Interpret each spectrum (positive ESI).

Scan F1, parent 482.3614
strong (>30%): 184.0734 [C5H15NO4P+] 104.1074 [C5H14NO+]
medium (5-30%): 482.3604 [C24H53NO6P+ precursor] 185.0775 165.0946 125.0000 [C2H6O4P+]
weak (<5%): 339.2908 186.0762 166.0918 149.0974 144.0816 105.1119 98.9867 86.0977
Annotation: Tentatively the lipid LPC O-16:0 (C24H52NO6P, [M+H]+). Estimated probability 0.62. RT 445 s.

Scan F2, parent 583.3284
strong (>30%): 341.3050 [C21H41O3+] 155.0108 [C3H8O5P+]
medium (5-30%): 558.0492 558.0109 492.2917 342.3082 317.0096 245.9551 233.1470 209.0726 156.0170 139.0421 125.9897 98.9839 [H4O4P+]
Annotation: Probably LPI 18:0, C27H53O12P, as [M+H-H2O]+. This scan alone may not settle the call. Estimated probability 0.71. RT 466 s.

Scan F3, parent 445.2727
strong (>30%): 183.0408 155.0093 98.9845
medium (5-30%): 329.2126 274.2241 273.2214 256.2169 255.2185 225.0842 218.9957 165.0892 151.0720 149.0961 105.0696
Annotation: Best ion formula, uncertain: C23H42O6P+. This ion alone may not settle the call. RT 472 s.

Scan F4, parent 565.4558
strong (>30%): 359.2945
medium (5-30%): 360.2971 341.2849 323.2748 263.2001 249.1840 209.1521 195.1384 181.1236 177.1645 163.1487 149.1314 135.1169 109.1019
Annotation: By mass alone: 163.1487 C12H19+, 135.1169 C10H15+, 109.1019 C8H13+. No formula scored well. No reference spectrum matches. RT 488 s.

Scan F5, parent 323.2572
strong (>30%): 323.2538 [C18H36NaO3+ precursor] 265.2507 [C16H34NaO+ loss of C2H2O2] 247.2421 [C18H31+ loss of H5NaO3] 163.1454 149.1327 [C11H17+ loss of C7H19NaO3] 139.1121 [C9H15O+ loss of C9H21NaO2] 135.1151 121.1004 [C9H13+] 109.0992 107.0853 [C8H11+] 95.0853 [C7H11+] 93.0702 [C7H9+]
medium (5-30%): 177.1629 153.1278 [C10H17O+ loss of C8H19NaO2]
Annotation: Best ion formula, uncertain: C18H36NaO3+. Estimated probability 0.75. RT 515 s.
Possible structures for C18H36O3 [M+Na]+ (probability): 0.24 18-hydroxyoctadecanoic acid, O=C(O)CCCCCCCCCCCCCCCCCO | 0.11 10(S)-Hydroxyoctadecanoic acid, CCCCCCCCC(O)CCCCCCCCC(=O)O | 0.04 9-hydroxy-octadecanoate, CCCCCCCCCC(O)CCCCCCCC(=O)O | 0.04 11-Hydroxystearic acid, CCCCCCCC(O)CCCCCCCCCC(=O)O | 0.57 not listed

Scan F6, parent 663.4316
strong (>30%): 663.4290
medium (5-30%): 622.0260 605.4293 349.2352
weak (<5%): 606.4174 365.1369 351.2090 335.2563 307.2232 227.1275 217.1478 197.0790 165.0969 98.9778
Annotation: No formula scored well. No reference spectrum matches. RT 536 s.

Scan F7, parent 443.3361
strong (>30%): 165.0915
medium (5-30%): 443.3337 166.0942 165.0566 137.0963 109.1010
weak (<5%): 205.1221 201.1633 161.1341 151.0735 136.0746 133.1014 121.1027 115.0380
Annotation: By mass alone: 137.0963 C9H13O+, 109.1010 C8H13+. No formula scored well. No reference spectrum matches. RT 539 s.

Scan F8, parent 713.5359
strong (>30%): 377.2663 [C21H38NaO4+] 359.2549 [C21H36NaO3+]
medium (5-30%): 711.4247 378.2648 360.2603
weak (<5%): 361.2613
Annotation: Best ion formula, uncertain: C42H74NaO7+. This ion alone may not settle the call. Estimated probability 0.67. RT 539 s.

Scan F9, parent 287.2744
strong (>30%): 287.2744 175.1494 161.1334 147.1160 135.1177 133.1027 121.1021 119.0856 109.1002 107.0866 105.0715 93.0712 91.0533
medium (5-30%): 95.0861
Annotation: Ion formula C21H35+; adduct and structure open. This ion alone may not settle the call. RT 547 s.

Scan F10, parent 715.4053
strong (>30%): 715.4064 [C38H60NaO11+ precursor]
medium (5-30%): 492.2671 491.2649 465.2147 [C24H33O9+]
weak (<5%): 553.3458 491.1602 466.2159 377.2678 375.2593 308.2358 307.2329 281.1767 247.1466 243.0867 [C11H15O6+]
Annotation: Best ion formula, uncertain: C38H60NaO11+. Estimated probability 0.52. RT 560 s.

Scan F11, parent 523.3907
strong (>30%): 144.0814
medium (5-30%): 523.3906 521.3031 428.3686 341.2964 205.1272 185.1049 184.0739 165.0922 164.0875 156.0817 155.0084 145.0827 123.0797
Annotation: By mass alone: 156.0817 C11H10N+, 144.0814 C10H10N+. No formula scored well. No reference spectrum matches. RT 575 s.

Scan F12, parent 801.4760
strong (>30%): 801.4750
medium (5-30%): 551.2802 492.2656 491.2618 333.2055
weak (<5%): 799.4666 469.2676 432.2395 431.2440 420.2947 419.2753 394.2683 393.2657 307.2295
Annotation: No formula scored well. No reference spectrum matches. RT 599 s.

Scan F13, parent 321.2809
strong (>30%): 113.0592 [C6H9O2+] 95.0492 [C6H7O+]
medium (5-30%): 247.2498 243.1206 239.2037 239.1385 132.0864 119.0864 [C9H11+] 114.0644 109.1017 [C8H13+] 107.0831 105.0696 [C8H9+] 95.0866 [C7H11+] 93.0712
Annotation: Best ion formula, uncertain: C21H37O2+. This scan alone may not settle the call. Estimated probability 0.86. RT 602 s.
Possible structures for C21H36O2 [M+H]+ (probability): 0.23 pregnanediol, CC(O)C1CCC2C3CCC4CC(O)CCC4(C)C3CCC12C | 0.03 bolasterone m, CC1CC2CC(O)CCC2(C)C2CCC3(C)C(CCC3(C)O)C12 | 0.74 not listed

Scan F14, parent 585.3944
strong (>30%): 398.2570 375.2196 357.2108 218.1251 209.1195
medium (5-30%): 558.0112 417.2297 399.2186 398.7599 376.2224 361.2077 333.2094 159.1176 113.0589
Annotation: By mass alone: 159.1176 C12H15+. No formula scored well. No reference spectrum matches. RT 625 s.

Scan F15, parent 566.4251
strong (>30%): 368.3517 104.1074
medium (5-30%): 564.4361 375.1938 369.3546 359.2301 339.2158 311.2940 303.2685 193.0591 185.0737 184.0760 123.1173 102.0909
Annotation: By mass alone: 123.1173 C9H15+, 104.1074 C5H14NO+. No formula scored well. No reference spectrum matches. RT 654 s.

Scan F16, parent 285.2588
strong (>30%): 285.2577 [C21H33+ precursor] 173.1311 159.1171 [C12H15+ loss of C9H18] 145.1004 [C11H13+ loss of C10H20] 133.1003 131.0850 [C10H11+ loss of C11H22] 117.0719 105.0703 [C8H9+ loss of C13H24]
medium (5-30%): 187.1461 171.1151 132.0888 130.0791 119.0848 [C9H11+ loss of C12H22] 91.0563
Annotation: Best ion formula, uncertain: C21H33+. This ion alone may not settle the call. Estimated probability 0.78. RT 663 s.

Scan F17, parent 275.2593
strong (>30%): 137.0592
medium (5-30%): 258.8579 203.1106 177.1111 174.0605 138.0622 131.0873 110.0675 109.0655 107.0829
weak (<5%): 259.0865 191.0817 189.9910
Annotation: Formula candidates: C16H35O3+ (35% of fragment height). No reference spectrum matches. RT 696 s.

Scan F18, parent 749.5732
strong (>30%): 357.2776 [C24H37O2+]
medium (5-30%): 358.2828 335.2592 [C21H35O3+] 313.2751 [C19H37O3+] 308.2286 307.2274 [C19H31O3+] 259.2058 [C18H27O+] 215.1798 [C16H23+] 161.1338 149.1331 [C11H17+] 145.1021 [C11H13+] 135.1171 [C10H15+] 133.1026 121.1015 [C9H13+]
Annotation: Best ion formula, uncertain: C48H77O6+. Estimated probability 0.55. RT 740 s.

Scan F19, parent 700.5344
strong (>30%): 262.2526 [C18H32N+] 248.2386 [C17H30N+]
medium (5-30%): 589.4849 [C37H65O5+ loss of C2H9NO4] 573.4892 [C37H65O4+ loss of C2H9NO5] 520.4736 [C33H62NO3+ loss of C6H12O6] 503.4620 [C37H59+ loss of C2H15NO9] 502.4587 280.2570 266.2461 263.2539 250.2563 249.2417 184.0729 [C9H12O4+•] 109.1021 [C8H13+]
Annotation: Probably HexCer 33:2;O3, C39H73NO9, as [M+H]+. Estimated probability 0.89. RT 815 s.

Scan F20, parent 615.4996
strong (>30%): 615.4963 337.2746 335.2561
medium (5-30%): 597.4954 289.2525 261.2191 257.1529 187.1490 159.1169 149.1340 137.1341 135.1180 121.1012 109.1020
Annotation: Ion formula C39H67O5+; adduct and structure open. RT 846 s.

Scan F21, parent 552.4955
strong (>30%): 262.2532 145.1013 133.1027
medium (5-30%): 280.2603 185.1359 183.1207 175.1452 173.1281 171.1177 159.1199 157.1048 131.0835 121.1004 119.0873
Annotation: By mass alone: 171.1177 C13H15+, 145.1013 C11H13+. No formula scored well. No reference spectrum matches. RT 855 s.

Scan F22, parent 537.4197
strong (>30%): 313.2739 [C19H37O3+] 282.2808 281.1769 147.1181
medium (5-30%): 519.4028 [C32H55O5+ loss of H2O] 311.2962 [C20H39O2+] 207.1360 171.1161 [C13H15+] 161.1302 143.0862 [C11H11+] 105.0703 [C8H9+] 95.0838 93.0714 91.0526
Annotation: Best ion formula, uncertain: C32H57O6+. RT 859 s.

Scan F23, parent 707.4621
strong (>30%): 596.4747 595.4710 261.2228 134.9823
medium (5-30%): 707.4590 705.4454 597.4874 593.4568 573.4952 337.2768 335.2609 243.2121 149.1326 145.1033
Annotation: By mass alone: 149.1326 C11H17+. No formula scored well. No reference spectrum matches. RT 863 s.

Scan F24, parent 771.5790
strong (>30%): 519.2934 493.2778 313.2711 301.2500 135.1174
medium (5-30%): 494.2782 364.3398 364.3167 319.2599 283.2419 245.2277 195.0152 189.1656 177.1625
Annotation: By mass alone: 135.1174 C10H15+. No formula scored well. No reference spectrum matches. RT 865 s.

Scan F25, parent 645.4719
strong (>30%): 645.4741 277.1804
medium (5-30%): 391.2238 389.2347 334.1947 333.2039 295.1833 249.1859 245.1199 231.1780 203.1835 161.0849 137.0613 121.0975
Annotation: By mass alone: 121.0975 C4H13N2O2+. No formula scored well. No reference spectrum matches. RT 869 s.

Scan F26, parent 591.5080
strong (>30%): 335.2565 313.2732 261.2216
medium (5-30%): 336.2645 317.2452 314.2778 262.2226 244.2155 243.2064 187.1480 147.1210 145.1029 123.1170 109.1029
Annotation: By mass alone: 123.1170 C9H15+. No formula scored well. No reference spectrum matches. RT 885 s.

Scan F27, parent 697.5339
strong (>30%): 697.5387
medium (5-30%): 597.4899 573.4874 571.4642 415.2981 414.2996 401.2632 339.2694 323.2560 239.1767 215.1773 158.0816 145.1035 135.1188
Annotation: By mass alone: 158.0816 C7H12NO3+. No formula scored well. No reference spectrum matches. RT 906 s.

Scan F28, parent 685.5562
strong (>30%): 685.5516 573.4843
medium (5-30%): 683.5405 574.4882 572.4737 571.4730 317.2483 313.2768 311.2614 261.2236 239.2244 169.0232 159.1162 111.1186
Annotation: By mass alone: 159.1162 C12H15+. No formula scored well. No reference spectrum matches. RT 925 s.

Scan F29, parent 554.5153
strong (>30%): 262.2540 [C18H32N+]
medium (5-30%): 298.2758 [C18H36NO2+] 280.2621 272.2628 263.2574 251.2571 250.2501
weak (<5%): 330.2749 319.0901 256.2726 252.2589 234.2283 133.1044 109.1032
Annotation: Best ion formula, uncertain: C34H68NO4+. This scan alone may not settle the call. Estimated probability 0.60. RT 942 s.

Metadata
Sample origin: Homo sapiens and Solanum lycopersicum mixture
Mass spectrometer: maXis
Study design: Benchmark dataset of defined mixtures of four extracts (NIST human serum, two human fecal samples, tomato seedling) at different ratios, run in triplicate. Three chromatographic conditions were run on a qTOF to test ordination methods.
Run details: material: mixture of human serum (NIST SRM 1950), human fecal extracts and tomato seedling extract; extract: 70/30 methanol/water, SPE Oasis HLB; serum percent: 0
Project: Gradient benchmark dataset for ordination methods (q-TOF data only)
